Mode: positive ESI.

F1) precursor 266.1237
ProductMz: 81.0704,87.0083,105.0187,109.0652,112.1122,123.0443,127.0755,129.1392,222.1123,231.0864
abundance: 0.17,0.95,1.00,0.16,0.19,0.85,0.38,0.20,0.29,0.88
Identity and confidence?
Precursor loses H2O + NH3 to 231.0864. Fragments: 231.0864 C10H15O6+, 123.0443 C7H7O2+, 105.0187 C3H5O4+, 87.0083 C3H3O3+. Ion C10H20NO7+, likely [M+NH4]+ of C10H16O7; structure open. Confidence 0.86. Elutes at 1.3 min.

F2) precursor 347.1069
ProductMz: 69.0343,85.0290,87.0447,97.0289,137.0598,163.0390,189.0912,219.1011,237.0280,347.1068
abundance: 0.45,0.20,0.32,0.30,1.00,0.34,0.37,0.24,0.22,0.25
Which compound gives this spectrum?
Low-mass fragments fit 87.0447 C4H7O2+, 85.0290 C4H5O2+, 69.0343 C4H5O+. Formula: undetermined. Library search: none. Elutes at 1.4 min.

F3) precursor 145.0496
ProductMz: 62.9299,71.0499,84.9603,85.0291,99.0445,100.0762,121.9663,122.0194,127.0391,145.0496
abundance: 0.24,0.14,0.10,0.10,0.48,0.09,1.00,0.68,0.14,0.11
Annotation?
Precursor loses H2O to 127.0391, CH2O2 to 99.0445, C2H2O3 to 71.0499. Fragments: 127.0391 C6H7O3+, 99.0445 C5H7O2+. Composition C6H9O4+; not identified further. May be an in-source fragment. Some main peaks are unassigned, so the spectrum may be mixed. Elutes at 1.4 min.

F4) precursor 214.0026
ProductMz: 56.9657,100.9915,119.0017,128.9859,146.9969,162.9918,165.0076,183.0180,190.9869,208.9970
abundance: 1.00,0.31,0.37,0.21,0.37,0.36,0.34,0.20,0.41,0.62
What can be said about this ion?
Probably not a sample metabolite as such: calcium adduct ion, CaC6H8NO5+. Confidence 0.94. Elutes at 1.5 min.

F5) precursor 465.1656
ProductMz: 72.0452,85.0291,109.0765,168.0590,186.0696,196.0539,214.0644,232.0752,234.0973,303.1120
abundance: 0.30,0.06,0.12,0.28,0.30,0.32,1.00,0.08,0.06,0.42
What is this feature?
Precursor loses C6H10O5 to 303.1120. Low-mass fragments fit 109.0765 C6H9N2+, 85.0291 C4H5O2+, 72.0452 C3H6NO+. Tentative formulas, best first: C17H29N4O9S+, score 0.09. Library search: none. Elutes at 1.4 min.

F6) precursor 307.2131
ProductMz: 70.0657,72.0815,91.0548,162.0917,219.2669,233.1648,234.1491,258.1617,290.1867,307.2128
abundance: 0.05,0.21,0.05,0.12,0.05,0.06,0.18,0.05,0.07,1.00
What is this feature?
Precursor loses NH3 to 290.1867. Tentative formulas, best first: C16H27N4O2+, score 0.83. If right, neutral C16H26N4O2, [M+H]+. If C16H27N4O2+: fragment formulas: 290.1867 C16H24N3O2+, 258.1617 C15H20N3O+, 234.1491 C14H20NO2+, 233.1648 C14H21N2O+, 162.0917 C10H12NO+, 72.0815 C4H10N+. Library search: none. Elutes at 1.3 min.

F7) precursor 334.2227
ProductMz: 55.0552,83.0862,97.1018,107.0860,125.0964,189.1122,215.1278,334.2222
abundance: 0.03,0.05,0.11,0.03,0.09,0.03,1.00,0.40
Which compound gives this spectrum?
Tentative formulas, best first: C16H32NO6+, score 0.85. If C16H32NO6+: fragments: 215.1278 C11H19O4+, 125.0964 C8H13O+, 97.1018 C7H13+, 83.0862 C6H11+. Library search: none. Elutes at 1.3 min.

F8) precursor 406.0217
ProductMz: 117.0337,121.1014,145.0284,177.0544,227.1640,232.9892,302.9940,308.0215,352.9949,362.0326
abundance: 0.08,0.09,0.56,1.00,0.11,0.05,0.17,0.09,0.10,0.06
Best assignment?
Low-mass fragments fit 121.1014 C9H13+. Formula: undetermined. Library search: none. Elutes at 1.5 min.

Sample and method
Species: Solanum tuberosum
Acquired on: Orbitrap
Material: tuber skin (periderm)
Extract: methanol with 1% acetic acid
